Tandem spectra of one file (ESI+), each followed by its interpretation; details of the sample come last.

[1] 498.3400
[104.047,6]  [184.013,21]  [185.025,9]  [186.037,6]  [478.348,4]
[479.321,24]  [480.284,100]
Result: Ion formula probably C27H48NO7+. A better scan would help confirm this. Some main peaks are unassigned, so the spectrum may be mixed. Eluted at 7.7 min.

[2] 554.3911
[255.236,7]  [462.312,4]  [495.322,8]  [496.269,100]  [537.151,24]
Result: Ion formula probably C26H57N3O7P+. A better scan would help confirm this. Some main peaks are unassigned, so the spectrum may be mixed. Eluted at 7.7 min.

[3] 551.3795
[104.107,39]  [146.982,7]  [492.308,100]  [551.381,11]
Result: Precursor loses C3H9N to 492.308. Small ions: 104.107 C5H14NO+. Eluted at 7.7 min.

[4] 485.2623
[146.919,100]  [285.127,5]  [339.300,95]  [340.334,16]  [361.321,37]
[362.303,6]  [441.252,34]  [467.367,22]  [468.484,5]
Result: Composition C23H43NaO7P+; not identified further. A better scan would help confirm this. Eluted at 7.8 min.

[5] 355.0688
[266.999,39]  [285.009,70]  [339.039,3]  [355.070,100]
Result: Reads as siloxane background ion. Estimated probability 0.95. Eluted at 7.8 min.

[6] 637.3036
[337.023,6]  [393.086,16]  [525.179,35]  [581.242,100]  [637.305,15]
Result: Ion formula probably C33H51O8P2+. Another ion of the same compound would help confirm this. Estimated probability 0.65. Eluted at 7.8 min.
Annotated peaks: 637.305 C33H51O8P2+ precursor | 581.242 C29H43O8P2+ | 525.179 C25H35O8P2+ | 393.086 C15H23O8P2+ | 337.023 C11H15O8P2+

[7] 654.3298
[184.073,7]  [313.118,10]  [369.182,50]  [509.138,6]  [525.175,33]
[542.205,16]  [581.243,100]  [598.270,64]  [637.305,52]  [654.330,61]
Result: Ion formula probably C33H54NO8P2+. A better scan would help confirm this. Estimated probability 0.77. Eluted at 7.9 min.
Annotated peaks: 654.330 C33H54NO8P2+ precursor | 637.305 C33H51O8P2+ | 598.270 C29H46NO8P2+ | 581.243 C29H43O8P2+ | 542.205 C25H38NO8P2+ | 369.182 C19H30O5P+ | 313.118 C15H22O5P+ | 184.073 C5H15NO4P+

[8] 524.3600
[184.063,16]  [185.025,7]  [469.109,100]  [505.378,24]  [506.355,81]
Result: Composition C26H53NO7P+; not identified further. The selected precursor is its M+2 isotope peak. Eluted at 7.9 min.

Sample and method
Species: Homo sapiens
Mass spectrometer: LTQ Velos ETD
Sample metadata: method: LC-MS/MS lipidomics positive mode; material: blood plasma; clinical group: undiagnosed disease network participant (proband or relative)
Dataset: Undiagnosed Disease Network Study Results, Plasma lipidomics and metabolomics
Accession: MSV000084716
